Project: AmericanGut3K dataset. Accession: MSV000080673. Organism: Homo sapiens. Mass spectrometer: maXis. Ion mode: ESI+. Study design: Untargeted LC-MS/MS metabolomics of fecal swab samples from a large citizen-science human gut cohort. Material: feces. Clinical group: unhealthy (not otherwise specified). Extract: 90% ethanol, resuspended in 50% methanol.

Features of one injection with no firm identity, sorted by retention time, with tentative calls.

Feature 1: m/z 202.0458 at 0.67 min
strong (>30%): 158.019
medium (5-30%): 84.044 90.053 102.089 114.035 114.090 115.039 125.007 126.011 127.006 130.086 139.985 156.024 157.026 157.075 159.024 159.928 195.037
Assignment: Ion formula probably C6H8N3O5+.
Peak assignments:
158.019: C4H4N3O4+ (C2H4O lost)
139.985: C4N2O4+•
115.039: C5H7O3+ (CHN3O2 lost)
84.044: C4H6NO+ (C2H2N2O4 lost)

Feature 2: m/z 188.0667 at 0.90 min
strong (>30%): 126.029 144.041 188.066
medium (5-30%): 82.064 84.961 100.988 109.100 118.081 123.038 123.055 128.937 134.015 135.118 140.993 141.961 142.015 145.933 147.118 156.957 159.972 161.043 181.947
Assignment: Ion formula probably C6H10N3O4+.

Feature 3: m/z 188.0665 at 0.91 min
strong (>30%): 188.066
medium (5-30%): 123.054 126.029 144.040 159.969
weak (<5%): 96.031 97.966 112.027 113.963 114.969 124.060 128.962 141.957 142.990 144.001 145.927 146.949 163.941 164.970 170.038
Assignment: Likely formula C6H9N3O4 ([M+H]+, ion C6H10N3O4+).
Peak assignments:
188.066: C6H10N3O4+ precursor
144.040: C4H6N3O3+ (C2H4O lost)
126.029: C4H4N3O2+ (C2H6O2 lost)
112.027: C4H4N2O2+•
Chance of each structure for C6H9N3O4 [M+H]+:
Hydroxymetronidazole, O=[N+]([O-])c1cnc(CO)n1CCO, p=0.46
none of these, p=0.54

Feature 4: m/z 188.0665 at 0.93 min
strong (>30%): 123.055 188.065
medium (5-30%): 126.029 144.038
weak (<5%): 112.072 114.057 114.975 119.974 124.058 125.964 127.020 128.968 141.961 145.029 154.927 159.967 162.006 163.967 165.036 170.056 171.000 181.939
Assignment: Composition C6H10N3O4+; not identified further.

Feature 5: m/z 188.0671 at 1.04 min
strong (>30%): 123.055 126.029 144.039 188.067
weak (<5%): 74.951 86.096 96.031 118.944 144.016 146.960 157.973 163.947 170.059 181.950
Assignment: Likely formula C6H9N3O4 ([M+H]+, ion C6H10N3O4+). A better scan would help confirm this.
Peak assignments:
188.067: C6H10N3O4+ precursor
144.039: C4H6N3O3+ (C2H4O lost)
126.029: C4H4N3O2+ (C2H6O2 lost)
Chance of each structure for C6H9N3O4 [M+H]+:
Hydroxymetronidazole, O=[N+]([O-])c1cnc(CO)n1CCO, p=0.43
none of these, p=0.57

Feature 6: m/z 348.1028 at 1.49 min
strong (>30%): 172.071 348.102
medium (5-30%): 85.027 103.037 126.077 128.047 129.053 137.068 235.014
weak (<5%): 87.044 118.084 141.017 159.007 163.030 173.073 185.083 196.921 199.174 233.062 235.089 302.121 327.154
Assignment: Ion formula probably C12H18N3O9+. A better scan would help confirm this.
Peak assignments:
348.102: C12H18N3O9+ precursor
172.071: C6H10N3O3+ (C6H8O6 lost)
141.017: C4H3N3O3+•
87.044: C4H7O2+
85.027: C4H5O2+
Chance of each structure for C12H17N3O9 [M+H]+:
Cc1ncc([N+](=O)[O-])n1CCOC1OC(C(=O)O)C(O)C(O)C1O, p=0.25
Cc1nc([N+](=O)[O-])cn1CCOC1OC(C(=O)O)C(O)C(O)C1O (in silico), p=0.03
none of these, p=0.72

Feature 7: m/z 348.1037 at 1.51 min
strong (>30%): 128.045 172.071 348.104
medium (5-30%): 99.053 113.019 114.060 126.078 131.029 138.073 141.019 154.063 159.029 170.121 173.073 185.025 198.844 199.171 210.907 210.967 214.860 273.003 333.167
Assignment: Likely formula C12H17N3O9 ([M+H]+, ion C12H18N3O9+).
Peak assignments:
348.104: C12H18N3O9+ precursor
172.071: C6H10N3O3+ (C6H8O6 lost)
159.029: C6H7O5+ (C6H11N3O4 lost)
128.045: C4H6N3O2+
Chance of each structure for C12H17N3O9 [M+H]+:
Cc1ncc([N+](=O)[O-])n1CCOC1OC(C(=O)O)C(O)C(O)C1O, p=0.39
Cc1nc([N+](=O)[O-])cn1CCOC1OC(C(=O)O)C(O)C(O)C1O (in silico), p=0.04
none of these, p=0.57

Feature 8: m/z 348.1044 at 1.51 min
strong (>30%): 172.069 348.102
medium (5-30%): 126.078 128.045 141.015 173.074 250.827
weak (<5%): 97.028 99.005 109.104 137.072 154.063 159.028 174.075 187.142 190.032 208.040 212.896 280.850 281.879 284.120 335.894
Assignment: Ion formula probably C12H18N3O9+. A better scan would help confirm this.
